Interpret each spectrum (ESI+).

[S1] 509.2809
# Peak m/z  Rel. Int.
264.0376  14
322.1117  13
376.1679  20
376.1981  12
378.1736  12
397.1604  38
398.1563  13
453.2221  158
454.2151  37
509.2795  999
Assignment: Best ion formula, uncertain: C29H43NaO4P+. Another ion of the same compound would help confirm this. Retention time: 472 s.

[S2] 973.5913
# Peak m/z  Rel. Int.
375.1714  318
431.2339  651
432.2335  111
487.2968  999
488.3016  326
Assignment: Best ion formula, uncertain: C58H87O8P2+. Another ion of the same compound would help confirm this. Confidence 0.69. Retention time: 474 s.

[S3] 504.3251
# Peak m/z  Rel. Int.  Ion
263.0493  134
319.1086  334  C17H20O4P+
320.1160  81
375.1718  999  C21H28O4P+
376.1735  235
431.2338  262  C25H36O4P+
432.2381  49
487.2983  74  C29H44O4P+
Assignment: Best ion formula, uncertain: C29H47NO4P+. Confidence 0.62. Retention time: 473 s.
Ranked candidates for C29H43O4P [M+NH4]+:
CC(C)(C)c1cc2c(c(C(C)(C)C)c1)OP(=O)(O)Oc1c(cc(C(C)(C)C)cc1C(C)(C)C)C2 (0.49)
something else (0.51)

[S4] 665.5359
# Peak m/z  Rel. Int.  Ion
82.9446  11
117.9607  12
335.2565  25
336.2568  11
351.2523  13
353.2634  119  C19H38NaO4+
573.4899  15
602.0203  17
665.5307  999  C38H74NaO7+ (precursor)
Assignment: Likely formula C38H74O7 ([M+Na]+, ion C38H74NaO7+). This scan alone may not settle the call. Confidence 0.83. Retention time: 708 s.

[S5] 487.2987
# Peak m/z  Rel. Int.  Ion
263.0467  811
264.0499  102
319.1090  999  C17H20O4P+
320.1129  179
375.1718  863  C21H28O4P+
376.1763  185
431.2335  47  C25H36O4P+
Assignment: Tentatively CC(C)(C)c1cc2c(c(C(C)(C)C)c1)OP(=O)(O)Oc1c(cc(C(C)(C)C)cc1C(C)(C)C)C2 (C29H43O4P, [M+H]+). Likely class: Organic phosphoric acids and derivatives. Confidence 0.58. Retention time: 473 s.
Ranked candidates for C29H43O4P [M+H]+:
CC(C)(C)c1cc2c(c(C(C)(C)C)c1)OP(=O)(O)Oc1c(cc(C(C)(C)C)cc1C(C)(C)C)C2 (0.58)
something else (0.42)

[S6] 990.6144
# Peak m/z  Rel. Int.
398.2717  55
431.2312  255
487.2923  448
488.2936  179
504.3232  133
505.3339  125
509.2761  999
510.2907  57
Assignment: Tentatively CC(C)(C)c1cc2c(c(C(C)(C)C)c1)OP(=O)(O)Oc1c(cc(C(C)(C)C)cc1C(C)(C)C)C2 (C29H43O4P, [2M+NH4]+). Another ion of the same compound would help confirm this. Confidence 0.57. Retention time: 475 s.

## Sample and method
Instrument: maXis
Time: 24 h
Setting: bioreactor
Treatment: Cholic acid
Data set: Bile Acid Bioreactor Samples
